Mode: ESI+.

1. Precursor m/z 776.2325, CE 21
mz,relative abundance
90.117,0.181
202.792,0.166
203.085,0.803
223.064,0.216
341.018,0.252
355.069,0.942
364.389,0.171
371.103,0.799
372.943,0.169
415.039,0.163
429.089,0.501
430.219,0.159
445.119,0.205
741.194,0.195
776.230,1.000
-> Likely siloxane background ion. This scan alone may not settle the call. RT 27.4 min.

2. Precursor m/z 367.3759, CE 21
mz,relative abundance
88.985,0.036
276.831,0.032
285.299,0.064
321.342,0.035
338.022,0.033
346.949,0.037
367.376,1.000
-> Ion formula probably C24H48NO+. What was isolated is the M+1 isotope of that ion. RT 27.4 min.

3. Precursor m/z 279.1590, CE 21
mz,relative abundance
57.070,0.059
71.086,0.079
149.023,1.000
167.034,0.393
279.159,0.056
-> Tentatively MEHP, CCCCC(CC)COC(=O)c1ccccc1C(=O)O (C16H22O4, [M+H]+). Class: Benzene and substituted derivatives. RT 27.3 min.
Candidates for C16H22O4 [M+H]+, with the chance of each: MEHP, CCCCC(CC)COC(=O)c1ccccc1C(=O)O, p=67%; Octyl hydrogen phthalate, CCCCCCCCOC(=O)c1ccccc1C(=O)O, p=4%; none of these, p=29%
Peaks: 279.159 precursor; 167.034 C8H7O4+ loss of C8H16; 149.023 C8H5O3+ loss of C8H18O; 71.086 C5H11+; 57.070 C4H9+

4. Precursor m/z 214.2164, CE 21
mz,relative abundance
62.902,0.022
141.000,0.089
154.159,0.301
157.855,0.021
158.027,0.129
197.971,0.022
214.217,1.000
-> Ion formula probably C13H28NO+. This scan alone may not settle the call. RT 27.3 min.
Peaks: 214.217 precursor; 154.159 C10H20N+ loss of C3H8O

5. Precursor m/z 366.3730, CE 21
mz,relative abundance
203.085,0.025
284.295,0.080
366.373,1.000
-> The ion is C24H48NO+. RT 27.6 min.
Peaks: 366.373 precursor; 284.295 C18H38NO+ loss of C6H10

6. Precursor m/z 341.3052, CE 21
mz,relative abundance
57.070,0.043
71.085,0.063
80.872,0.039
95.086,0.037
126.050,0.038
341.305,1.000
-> The ion is C21H41O3+. RT 27.3 min.
Peaks: 341.305 precursor; 95.086 C7H11+; 71.085 C5H11+; 57.070 C4H9+

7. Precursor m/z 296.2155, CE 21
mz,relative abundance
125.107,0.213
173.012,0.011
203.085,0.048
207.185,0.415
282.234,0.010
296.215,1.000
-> Formula candidates: C16H30N3S+, score 0.69. Top candidate: [M+H]+ of C16H29N3S. Under C16H30N3S+: peaks explained: 207.185 C13H23N2+, 125.107 C7H13N2+. RT 27.5 min.

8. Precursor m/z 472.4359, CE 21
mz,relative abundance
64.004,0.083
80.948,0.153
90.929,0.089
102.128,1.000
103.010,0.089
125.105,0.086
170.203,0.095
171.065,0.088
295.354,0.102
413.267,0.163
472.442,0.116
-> Formula candidates: C28H58NO4+, score 0.21. RT 27.5 min.

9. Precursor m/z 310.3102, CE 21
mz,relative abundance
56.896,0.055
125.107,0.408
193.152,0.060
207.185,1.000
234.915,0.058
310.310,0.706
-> Ion formula probably C20H40NO+. RT 27.3 min.

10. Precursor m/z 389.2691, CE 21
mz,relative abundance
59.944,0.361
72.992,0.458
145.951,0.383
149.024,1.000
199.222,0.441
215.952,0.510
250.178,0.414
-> The ion is C24H37O4+. This scan alone may not settle the call. Much of the strong signal is not assigned to this ion. RT 27.3 min.

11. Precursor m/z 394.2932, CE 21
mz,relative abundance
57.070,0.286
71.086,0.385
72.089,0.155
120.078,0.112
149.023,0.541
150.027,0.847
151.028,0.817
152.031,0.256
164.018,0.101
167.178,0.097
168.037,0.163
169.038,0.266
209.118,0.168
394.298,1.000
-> No annotation. RT 27.4 min.

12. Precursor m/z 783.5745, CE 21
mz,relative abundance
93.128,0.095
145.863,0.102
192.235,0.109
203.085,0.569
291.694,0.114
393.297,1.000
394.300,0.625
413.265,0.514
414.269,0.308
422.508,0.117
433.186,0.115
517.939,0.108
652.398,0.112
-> Likely formula C46H80O8 ([M+Na]+, ion C46H80NaO8+). This scan alone may not settle the call. RT 27.5 min.
Peaks: 413.265 C24H38NaO4+; 393.297 C22H42NaO4+; 203.085 C16H11+

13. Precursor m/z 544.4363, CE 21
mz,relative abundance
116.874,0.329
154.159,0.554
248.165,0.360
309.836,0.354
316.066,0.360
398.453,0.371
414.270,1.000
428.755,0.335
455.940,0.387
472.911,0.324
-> Ion formula probably C34H58NO4+. This scan alone may not settle the call. Much of the strong signal is not assigned to this ion. RT 27.5 min.

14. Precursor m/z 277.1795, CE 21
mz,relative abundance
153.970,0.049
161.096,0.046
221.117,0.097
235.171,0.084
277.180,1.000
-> Ion formula probably C17H25O3+. RT 27.4 min.
Peaks: 277.180 precursor; 221.117 C13H17O3+ loss of C4H8; 161.096 C11H13O+ loss of C6H12O2

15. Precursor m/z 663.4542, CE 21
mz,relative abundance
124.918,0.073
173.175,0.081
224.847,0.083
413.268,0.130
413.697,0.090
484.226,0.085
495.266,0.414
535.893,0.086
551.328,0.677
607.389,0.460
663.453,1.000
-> [M+H]+ of C42H63O4P; probably Tris(2,4-di-tert-butylphenyl)phosphate, CC(C)(C)c1ccc(OP(=O)(Oc2ccc(C(C)(C)C)cc2C(C)(C)C)Oc2ccc(C(C)(C)C)cc2C(C)(C)C)c(C(C)(C)C)c1 or a near isomer. Class: Organic phosphoric acids and derivatives. RT 27.3 min.
Candidates for C42H63O4P [M+H]+, with the chance of each: Tris(2,4-di-tert-butylphenyl)phosphate, CC(C)(C)c1ccc(OP(=O)(Oc2ccc(C(C)(C)C)cc2C(C)(C)C)Oc2ccc(C(C)(C)C)cc2C(C)(C)C)c(C(C)(C)C)c1, p=45%; none of these, p=55%
Peaks: 663.453 precursor; 551.328 C34H48O4P+ loss of C8H16; 495.266 C30H40O4P+ loss of C12H24

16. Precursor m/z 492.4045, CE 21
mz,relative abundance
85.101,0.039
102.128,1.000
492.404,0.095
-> Ion formula probably C30H54NO4+. RT 27.4 min.
Peaks: 492.404 precursor; 102.128 C6H16N+

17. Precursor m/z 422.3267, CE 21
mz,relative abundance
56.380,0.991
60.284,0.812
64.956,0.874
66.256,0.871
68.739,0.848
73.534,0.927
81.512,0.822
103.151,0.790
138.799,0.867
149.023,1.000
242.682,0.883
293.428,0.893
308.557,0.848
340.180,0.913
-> The ion is C25H44NO4+. This scan alone may not settle the call. Much of the strong signal is not assigned to this ion. RT 27.4 min.

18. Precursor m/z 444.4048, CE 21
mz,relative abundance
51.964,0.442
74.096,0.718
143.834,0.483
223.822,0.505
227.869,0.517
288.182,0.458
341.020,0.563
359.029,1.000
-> Ion formula probably C26H54NO4+. This scan alone may not settle the call. Much of the strong signal is not assigned to this ion. RT 27.3 min.

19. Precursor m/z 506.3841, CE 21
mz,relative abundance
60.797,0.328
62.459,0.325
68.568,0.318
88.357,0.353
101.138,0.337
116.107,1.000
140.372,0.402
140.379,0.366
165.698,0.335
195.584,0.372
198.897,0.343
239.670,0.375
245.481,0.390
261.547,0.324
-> Ion formula probably C30H52NO5+. Much of the strong signal is not assigned to this ion. RT 27.4 min.

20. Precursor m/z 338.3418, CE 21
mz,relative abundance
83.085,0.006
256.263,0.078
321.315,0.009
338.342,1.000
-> Likely formula C22H43NO ([M+H]+, ion C22H44NO+). RT 27.4 min.
Candidates for C22H43NO [M+H]+, with the chance of each: N-cyclohexylhexadecanamide, CCCCCCCCCCCCCCCC(=O)NC1CCCCC1, p=11%; none of these, p=89%
Peaks: 338.342 precursor; 321.315 C22H41O+ loss of NH3; 256.263 C16H34NO+ loss of C6H10; 83.085 C6H11+

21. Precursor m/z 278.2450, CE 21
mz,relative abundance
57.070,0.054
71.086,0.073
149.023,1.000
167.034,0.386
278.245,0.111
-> No confident match or formula. RT 27.3 min.

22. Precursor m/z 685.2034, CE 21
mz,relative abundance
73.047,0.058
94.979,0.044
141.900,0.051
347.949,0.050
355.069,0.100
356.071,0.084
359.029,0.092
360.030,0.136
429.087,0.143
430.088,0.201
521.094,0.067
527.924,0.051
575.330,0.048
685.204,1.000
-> Likely siloxane background ion. RT 27.4 min.

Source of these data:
Source: Homo sapiens; human cytomegalovirus
Acquired on: Thermo Orbitrap Exploris 240
Study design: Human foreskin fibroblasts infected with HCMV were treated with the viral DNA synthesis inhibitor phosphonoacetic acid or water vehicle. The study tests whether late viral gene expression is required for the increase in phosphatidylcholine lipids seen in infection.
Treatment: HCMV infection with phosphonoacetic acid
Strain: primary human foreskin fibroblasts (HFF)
Time: 72 hours post infection
Material: cultured primary fibroblast cells
Dose: 100 ug/mL
Method: positive mode, reversed phase C18
Project: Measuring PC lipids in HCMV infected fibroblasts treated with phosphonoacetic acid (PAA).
